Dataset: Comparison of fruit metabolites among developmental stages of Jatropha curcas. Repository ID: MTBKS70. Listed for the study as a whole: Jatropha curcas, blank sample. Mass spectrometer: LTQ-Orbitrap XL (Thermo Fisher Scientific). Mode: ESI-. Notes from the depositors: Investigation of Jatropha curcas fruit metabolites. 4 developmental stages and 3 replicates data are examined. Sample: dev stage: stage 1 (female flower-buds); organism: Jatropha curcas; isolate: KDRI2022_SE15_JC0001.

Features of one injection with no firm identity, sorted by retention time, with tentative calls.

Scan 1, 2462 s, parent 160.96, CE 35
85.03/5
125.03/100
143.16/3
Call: The ion is C6H3Cl2O-. Possibly formed in the source.

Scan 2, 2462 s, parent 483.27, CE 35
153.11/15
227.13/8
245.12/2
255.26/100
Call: The ion is C22H44O9P-. This scan alone may not settle the call.

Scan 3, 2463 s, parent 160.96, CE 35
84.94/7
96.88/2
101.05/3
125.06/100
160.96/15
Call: The ion is C6H3Cl2O-. Possibly formed in the source.

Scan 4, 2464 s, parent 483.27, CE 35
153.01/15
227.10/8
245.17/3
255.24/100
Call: Best ion formula, uncertain: C22H44O9P-. This scan alone may not settle the call.

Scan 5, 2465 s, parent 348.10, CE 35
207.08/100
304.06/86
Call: Tentatively Ampicillin, CC1(C)SC2C(NC(=O)C(N)c3ccccc3)C(=O)N2C1C(=O)O or a related isomer (C16H19N3O4S, [M-H]-). This scan alone may not settle the call.
Structure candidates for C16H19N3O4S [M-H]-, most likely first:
Ampicillin, CC1(C)SC2C(NC(=O)C(N)c3ccccc3)C(=O)N2C1C(=O)O, p=0.68
Penicillin T, CC1(C)SC2C(NC(=O)Cc3ccc(N)cc3)C(=O)N2C1C(=O)O, p=0.03
not listed, p=0.29

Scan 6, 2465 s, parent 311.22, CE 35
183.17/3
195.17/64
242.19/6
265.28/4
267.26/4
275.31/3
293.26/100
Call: Best ion formula, uncertain: C18H31O4-. This scan alone may not settle the call.

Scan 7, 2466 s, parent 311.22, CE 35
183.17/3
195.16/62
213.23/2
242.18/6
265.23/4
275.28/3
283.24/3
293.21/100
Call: Best ion formula, uncertain: C18H31O4-.

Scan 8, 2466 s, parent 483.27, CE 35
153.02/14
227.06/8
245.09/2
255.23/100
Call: Probably LPG 16:0, C22H45O9P, as [M-H]-.

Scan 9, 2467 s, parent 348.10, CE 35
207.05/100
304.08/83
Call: Tentatively Ampicillin, CC1(C)SC2C(NC(=O)C(N)c3ccccc3)C(=O)N2C1C(=O)O or a related isomer (C16H19N3O4S, [M-H]-).
Structure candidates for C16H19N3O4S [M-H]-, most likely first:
Ampicillin, CC1(C)SC2C(NC(=O)C(N)c3ccccc3)C(=O)N2C1C(=O)O, p=0.32
Penicillin T, CC1(C)SC2C(NC(=O)Cc3ccc(N)cc3)C(=O)N2C1C(=O)O, p=0.05
not listed, p=0.63

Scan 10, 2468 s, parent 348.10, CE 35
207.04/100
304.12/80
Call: Tentatively Ampicillin, CC1(C)SC2C(NC(=O)C(N)c3ccccc3)C(=O)N2C1C(=O)O or a related isomer (C16H19N3O4S, [M-H]-). This scan alone may not settle the call.
Structure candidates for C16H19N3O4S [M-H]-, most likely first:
Ampicillin, CC1(C)SC2C(NC(=O)C(N)c3ccccc3)C(=O)N2C1C(=O)O, p=0.68
Penicillin T, CC1(C)SC2C(NC(=O)Cc3ccc(N)cc3)C(=O)N2C1C(=O)O, p=0.03
not listed, p=0.29

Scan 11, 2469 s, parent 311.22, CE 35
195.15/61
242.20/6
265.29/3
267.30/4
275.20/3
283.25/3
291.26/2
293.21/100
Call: A weak lead: FA 18:2;O2, C18H32O4, [M-H]-. This scan alone may not settle the call.

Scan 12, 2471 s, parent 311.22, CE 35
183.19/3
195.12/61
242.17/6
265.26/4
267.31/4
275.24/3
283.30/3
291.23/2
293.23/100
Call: The ion is C18H31O4-. This scan alone may not settle the call.

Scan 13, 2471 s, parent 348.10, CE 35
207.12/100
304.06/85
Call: Best ion formula, uncertain: C16H18N3O4S-. This scan alone may not settle the call.

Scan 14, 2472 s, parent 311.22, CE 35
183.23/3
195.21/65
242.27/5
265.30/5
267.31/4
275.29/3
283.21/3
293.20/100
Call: Best ion formula, uncertain: C18H31O4-. This scan alone may not settle the call.

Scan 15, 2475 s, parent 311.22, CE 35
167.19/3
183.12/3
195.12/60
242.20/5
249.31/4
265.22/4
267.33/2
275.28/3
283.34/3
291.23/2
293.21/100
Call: C18H31O4-; most likely C18H32O4 as [M-H]-. No structure assigned.

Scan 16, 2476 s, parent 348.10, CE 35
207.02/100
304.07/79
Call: Best ion formula, uncertain: C16H18N3O4S-. This scan alone may not settle the call.

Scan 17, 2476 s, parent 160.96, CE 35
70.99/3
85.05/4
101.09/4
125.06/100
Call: Best ion formula, uncertain: C6H3Cl2O-. This scan alone may not settle the call.

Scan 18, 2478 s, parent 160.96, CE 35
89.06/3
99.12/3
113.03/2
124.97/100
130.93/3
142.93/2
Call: Best ion formula, uncertain: C6H3Cl2O-. This scan alone may not settle the call.

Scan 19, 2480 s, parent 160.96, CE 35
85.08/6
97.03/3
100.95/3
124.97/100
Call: The ion is C6H3Cl2O-. Possibly formed in the source.
